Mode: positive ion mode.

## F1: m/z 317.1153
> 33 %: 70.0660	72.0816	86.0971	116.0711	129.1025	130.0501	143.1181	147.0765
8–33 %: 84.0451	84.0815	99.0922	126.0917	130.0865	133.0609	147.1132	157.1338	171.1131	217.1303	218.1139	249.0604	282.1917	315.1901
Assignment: Small ions: 171.1131 C8H15N2O2+, 157.1338 C8H17N2O+, 147.1132 C6H15N2O2+, 147.0765 C5H11N2O3+, 143.1181 C7H15N2O+, 130.0865 C6H12NO2+, 130.0501 C5H8NO3+, 129.1025 C6H13N2O+, 126.0917 C7H12NO+, 116.0711 C5H10NO2+, 99.0922 C5H11N2+, 86.0971 C5H12N+, 84.0815 C5H10N+, 84.0451 C4H6NO+. Commonly read as 86.0971 (leucine or isoleucine immonium), 84.0815 (lysine or pipecolate immonium), 84.0451 (glutamate or glutamine fragment), though other structures fit. No formula scored well. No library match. Observed at 579 s.

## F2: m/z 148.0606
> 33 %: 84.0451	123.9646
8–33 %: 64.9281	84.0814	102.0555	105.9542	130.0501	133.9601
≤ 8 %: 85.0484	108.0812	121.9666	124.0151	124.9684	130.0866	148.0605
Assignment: Best structure, with high confidence: glutamic acid, NC(CCC(=O)O)C(=O)O (C5H9NO4, [M+H]+). Much of the strong signal is not assigned to this ion. Observed at 581 s.

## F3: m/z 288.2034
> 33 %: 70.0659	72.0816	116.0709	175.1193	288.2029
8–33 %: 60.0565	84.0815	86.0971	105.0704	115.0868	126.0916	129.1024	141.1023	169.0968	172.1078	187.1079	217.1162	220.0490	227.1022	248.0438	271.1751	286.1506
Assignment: Tentative composition C12H26N5O3+. (p = 0.57). Observed at 581 s.
Fragment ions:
- 70.0659: C4H8N+
- 72.0816: C4H10N+
- 84.0815: C5H10N+
- 86.0971: C5H12N+
- 105.0704: C8H9+
- 115.0868: C5H11N2O+
- 116.0709: C5H10NO2+
- 126.0916: C7H12NO+
- 129.1024: C6H13N2O+
- 141.1023: C7H13N2O+
- 172.1078: C7H14N3O2+
- 175.1193: C6H15N4O2+
- 187.1079: C8H15N2O3+
- 288.2029: C12H26N5O3+ (precursor)

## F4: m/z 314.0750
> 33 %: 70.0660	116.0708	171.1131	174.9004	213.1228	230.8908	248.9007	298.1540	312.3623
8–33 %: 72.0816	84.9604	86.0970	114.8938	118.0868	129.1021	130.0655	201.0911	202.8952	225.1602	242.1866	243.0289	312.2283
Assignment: Composition C10H17KN3O6+; not identified further. This ion alone may not settle the call. Observed at 581 s.

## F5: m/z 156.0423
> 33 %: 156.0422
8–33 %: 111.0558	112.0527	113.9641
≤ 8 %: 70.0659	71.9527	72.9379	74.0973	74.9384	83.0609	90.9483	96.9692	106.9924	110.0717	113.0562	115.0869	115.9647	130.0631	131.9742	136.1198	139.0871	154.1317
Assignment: Tentative composition C5H11KNO2+. This ion alone may not settle the call. Observed at 582 s.

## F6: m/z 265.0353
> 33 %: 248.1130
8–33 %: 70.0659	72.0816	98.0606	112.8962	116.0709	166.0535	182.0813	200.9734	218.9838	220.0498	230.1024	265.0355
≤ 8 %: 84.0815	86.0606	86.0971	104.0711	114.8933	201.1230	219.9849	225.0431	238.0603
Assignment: Small ions: 116.0709 C5H10NO2+, 104.0711 C4H10NO2+, 86.0606 C4H8NO+. No formula scored well. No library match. Observed at 582 s.

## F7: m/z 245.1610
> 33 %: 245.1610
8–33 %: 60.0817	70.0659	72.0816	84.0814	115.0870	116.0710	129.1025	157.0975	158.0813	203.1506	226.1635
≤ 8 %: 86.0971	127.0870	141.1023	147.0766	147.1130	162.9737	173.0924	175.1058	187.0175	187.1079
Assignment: Ion C10H21N4O3+, likely [M+H]+ of C10H20N4O3; structure open. (p = 0.76). Observed at 583 s.
Fragment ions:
- 60.0817: C3H10N+
- 70.0659: C4H8N+
- 72.0816: C4H10N+
- 84.0814: C5H10N+
- 86.0971: C5H12N+
- 115.0870: C5H11N2O+
- 116.0710: C5H10NO2+
- 127.0870: C6H11N2O+
- 129.1025: C6H13N2O+
- 141.1023: C7H13N2O+
- 147.0766: C5H11N2O3+ loss of C5H10N2
- 147.1130: C6H15N2O2+ loss of C4H6N2O
- 157.0975: C7H13N2O2+ loss of C3H8N2O
- 158.0813: C7H12NO3+ loss of C3H9N3
- 173.0924: C7H13N2O3+ loss of C3H8N2
- 187.1079: C8H15N2O3+ loss of C2H6N2
- 203.1506: C8H19N4O2+ loss of C2H2O
- 245.1610: C10H21N4O3+ (precursor)

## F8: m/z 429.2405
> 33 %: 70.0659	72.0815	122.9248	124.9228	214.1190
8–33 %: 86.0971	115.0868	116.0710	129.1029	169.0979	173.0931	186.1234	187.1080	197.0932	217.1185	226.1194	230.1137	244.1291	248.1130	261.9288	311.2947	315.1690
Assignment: Small ions: 173.0931 C7H13N2O3+, 169.0979 C8H13N2O2+, 129.1029 C6H13N2O+, 116.0710 C5H10NO2+, 115.0868 C5H11N2O+, 86.0971 C5H12N+. Commonly read as 86.0971 (leucine or isoleucine immonium), though other structures fit. No formula scored well. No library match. Observed at 583 s.

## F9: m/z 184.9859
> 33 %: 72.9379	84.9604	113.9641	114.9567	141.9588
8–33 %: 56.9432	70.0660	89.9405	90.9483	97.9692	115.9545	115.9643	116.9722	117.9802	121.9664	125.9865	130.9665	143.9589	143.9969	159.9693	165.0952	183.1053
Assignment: Reads as inorganic or metal-containing ion. (p = 0.80). Observed at 583 s.

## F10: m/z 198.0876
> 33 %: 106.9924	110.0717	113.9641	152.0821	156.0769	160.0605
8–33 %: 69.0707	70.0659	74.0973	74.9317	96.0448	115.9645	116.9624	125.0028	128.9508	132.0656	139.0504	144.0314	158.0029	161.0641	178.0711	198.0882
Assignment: Composition C8H12N3O3+; not identified further. Much of the strong signal is not assigned to this ion. Observed at 585 s.

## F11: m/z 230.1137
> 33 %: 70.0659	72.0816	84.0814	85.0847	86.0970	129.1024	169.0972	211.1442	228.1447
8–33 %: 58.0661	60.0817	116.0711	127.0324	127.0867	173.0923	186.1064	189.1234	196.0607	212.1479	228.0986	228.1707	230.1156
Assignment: Tentative composition C9H16N3O4+. This ion alone may not settle the call. (p = 0.64). Observed at 585 s.
Fragment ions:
- 58.0661: C3H8N+
- 60.0817: C3H10N+
- 70.0659: C4H8N+
- 72.0816: C4H10N+
- 84.0814: C5H10N+
- 86.0970: C5H12N+
- 116.0711: C5H10NO2+
- 127.0867: C6H11N2O+
- 129.1024: C6H13N2O+
- 169.0972: C8H13N2O2+ loss of CH3NO2
- 173.0923: C7H13N2O3+ loss of C2H3NO
- 230.1156: C9H16N3O4+ (precursor)

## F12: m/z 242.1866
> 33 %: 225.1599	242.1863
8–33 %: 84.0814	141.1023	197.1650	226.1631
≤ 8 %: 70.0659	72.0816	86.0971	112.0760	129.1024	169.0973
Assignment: Ion C12H24N3O2+, likely [M+H]+ of C12H23N3O2; structure open. (p = 0.74). Observed at 588 s.
Fragment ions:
- 70.0659: C4H8N+
- 84.0814: C5H10N+
- 86.0971: C5H12N+
- 129.1024: C6H13N2O+
- 141.1023: C7H13N2O+
- 169.0973: C8H13N2O2+ loss of C4H11N
- 197.1650: C11H21N2O+ loss of CH3NO
- 225.1599: C12H21N2O2+ loss of NH3
- 242.1863: C12H24N3O2+ (precursor)
Structure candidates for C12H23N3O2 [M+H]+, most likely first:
- 3-(4-aminobutyl)-6-(2-methylpropyl)piperazine-2,5-dione, CC(C)CC1NC(=O)C(CCCCN)NC1=O: 40%
- 3-(4-aminobutyl)-6-[(2S)-butan-2-yl]piperazine-2,5-dione, CCC(C)C1NC(=O)C(CCCCN)NC1=O (in silico): 10%
- not listed: 50%

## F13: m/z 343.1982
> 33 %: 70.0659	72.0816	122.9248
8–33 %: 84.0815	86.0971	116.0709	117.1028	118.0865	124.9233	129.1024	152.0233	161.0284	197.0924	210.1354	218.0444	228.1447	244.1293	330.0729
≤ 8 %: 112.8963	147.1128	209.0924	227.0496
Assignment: Small ions: 129.1024 C6H13N2O+, 118.0865 C5H12NO2+, 117.1028 C5H13N2O+, 116.0709 C5H10NO2+, 86.0971 C5H12N+, 84.0815 C5H10N+. Commonly read as 84.0815 (lysine or pipecolate immonium), though other structures fit. No formula scored well. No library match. Observed at 588 s.

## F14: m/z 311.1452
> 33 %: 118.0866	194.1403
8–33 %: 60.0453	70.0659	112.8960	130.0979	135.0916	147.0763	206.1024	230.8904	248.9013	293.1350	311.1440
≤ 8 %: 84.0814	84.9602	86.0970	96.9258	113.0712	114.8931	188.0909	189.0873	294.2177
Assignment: Neutral losses: H2O to 293.1350. Small ions: 130.0979 C5H12N3O+, 118.0866 C5H12NO2+, 113.0712 C5H9N2O+, 86.0970 C5H12N+, 84.0814 C5H10N+. No formula scored well. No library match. Observed at 588 s.

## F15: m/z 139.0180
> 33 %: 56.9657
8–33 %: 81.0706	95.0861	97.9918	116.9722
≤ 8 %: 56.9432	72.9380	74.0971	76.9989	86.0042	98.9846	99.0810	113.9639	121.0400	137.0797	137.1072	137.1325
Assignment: No formula scored well. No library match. Observed at 589 s.

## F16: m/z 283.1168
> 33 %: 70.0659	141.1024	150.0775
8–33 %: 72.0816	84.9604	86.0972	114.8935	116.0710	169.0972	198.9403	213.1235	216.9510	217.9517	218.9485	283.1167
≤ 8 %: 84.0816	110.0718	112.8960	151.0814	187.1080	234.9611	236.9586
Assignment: Small ions: 150.0775 C6H8N5+, 141.1024 C7H13N2O+, 116.0710 C5H10NO2+, 110.0718 C5H8N3+, 86.0972 C5H12N+. No formula scored well. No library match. Observed at 589 s.

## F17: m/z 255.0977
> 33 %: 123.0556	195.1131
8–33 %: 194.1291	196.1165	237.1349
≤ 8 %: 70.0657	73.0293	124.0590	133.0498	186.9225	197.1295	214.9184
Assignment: Likely Nicotinamide riboside, NC(=O)c1ccc[n+](C2OC(CO)C(O)C2O)c1 (C11H15N2O5, [M]+). (p = 0.80). Observed at 590 s.
Fragment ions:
- 123.0556: C6H7N2O+
Structure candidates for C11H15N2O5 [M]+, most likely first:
- Nicotinamide riboside, NC(=O)c1ccc[n+](C2OC(CO)C(O)C2O)c1: 80%
- not listed: 20%

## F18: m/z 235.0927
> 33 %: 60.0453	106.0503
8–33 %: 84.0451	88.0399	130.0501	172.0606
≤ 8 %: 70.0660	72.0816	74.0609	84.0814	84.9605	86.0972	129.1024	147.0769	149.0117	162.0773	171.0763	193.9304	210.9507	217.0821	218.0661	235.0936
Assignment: [M+H]+ of C8H14N2O6; best candidate, uncertain: NC(CCC(=O)NC(CO)C(=O)O)C(=O)O. (p = 0.57). Observed at 591 s.
Fragment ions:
- 60.0453: C2H6NO+
- 70.0660: C4H8N+
- 72.0816: C4H10N+
- 74.0609: C3H8NO+
- 84.0451: C4H6NO+
- 84.0814: C5H10N+
- 86.0972: C5H12N+
- 88.0399: C3H6NO2+
- 106.0503: C3H8NO3+
- 130.0501: C5H8NO3+
- 147.0769: C5H11N2O3+ loss of C3H4O3
- 162.0773: C6H12NO4+ loss of C2H3NO2
- 171.0763: C7H11N2O3+ loss of CH2O2 + H2O
- 172.0606: C7H10NO4+ loss of CH5NO2
- 217.0821: C8H13N2O5+ loss of H2O
- 218.0661: C8H12NO6+ loss of NH3
- 235.0936: C8H15N2O6+ (precursor)
Structure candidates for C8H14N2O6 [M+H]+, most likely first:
- NC(CCC(=O)NC(CO)C(=O)O)C(=O)O: 57%
- not listed: 43%

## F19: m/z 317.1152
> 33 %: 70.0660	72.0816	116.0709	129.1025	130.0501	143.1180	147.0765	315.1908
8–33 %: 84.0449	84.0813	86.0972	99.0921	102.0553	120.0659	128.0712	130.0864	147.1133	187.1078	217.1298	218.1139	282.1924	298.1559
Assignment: Small ions: 147.1133 C6H15N2O2+, 147.0765 C5H11N2O3+, 143.1180 C7H15N2O+, 130.0864 C6H12NO2+, 130.0501 C5H8NO3+, 129.1025 C6H13N2O+, 128.0712 C6H10NO2+, 120.0659 C4H10NO3+, 116.0709 C5H10NO2+, 102.0553 C4H8NO2+, 99.0921 C5H11N2+, 86.0972 C5H12N+, 84.0813 C5H10N+, 84.0449 C4H6NO+. Commonly read as 86.0972 (leucine or isoleucine immonium), 84.0813 (lysine or pipecolate immonium), 84.0449 (glutamate or glutamine fragment), though other structures fit. No formula scored well. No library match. Observed at 591 s.

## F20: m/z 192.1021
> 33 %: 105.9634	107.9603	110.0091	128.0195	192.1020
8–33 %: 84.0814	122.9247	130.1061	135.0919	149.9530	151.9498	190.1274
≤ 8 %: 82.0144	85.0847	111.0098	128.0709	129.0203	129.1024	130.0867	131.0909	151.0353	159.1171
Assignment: Small ions: 135.0919 C8H11N2+, 129.1024 C6H13N2O+, 84.0814 C5H10N+. Commonly read as 84.0814 (lysine or pipecolate immonium), though other structures fit. No formula scored well. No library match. Observed at 592 s.

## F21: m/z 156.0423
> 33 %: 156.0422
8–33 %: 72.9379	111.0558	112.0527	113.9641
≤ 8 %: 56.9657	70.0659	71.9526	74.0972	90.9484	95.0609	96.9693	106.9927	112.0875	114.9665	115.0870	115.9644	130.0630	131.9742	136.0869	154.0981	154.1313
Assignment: Neutral losses: CO2 to 112.0527. No formula scored well. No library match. Observed at 593 s.

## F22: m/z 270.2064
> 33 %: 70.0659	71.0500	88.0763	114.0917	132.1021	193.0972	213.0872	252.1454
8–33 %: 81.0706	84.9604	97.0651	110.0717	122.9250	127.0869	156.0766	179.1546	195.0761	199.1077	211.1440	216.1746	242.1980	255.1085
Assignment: Tentative composition C15H28NO3+. The call may need more than this one scan. Observed at 593 s.

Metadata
Species: Streptomyces nojiriensis
Mass spectrometer: Q Exactive HF
Study design: Culture extracts of Streptomyces nojiriensis JCM 3382 were profiled by LC-MS/MS and GNPS molecular networking to detect secondary metabolites such as nojirimycin, tambromycins, setomimycin and linearmycins. The three runs are replicate extracts of one strain with no comparison groups.
Genome: CP071139
Genotype: wild type
Strain: JCM 3382
Material: culture extract
Data set: LC-MS/MS analaysis of Streptomyces nojiriensis JCM 3382 for secondary metabolite screening
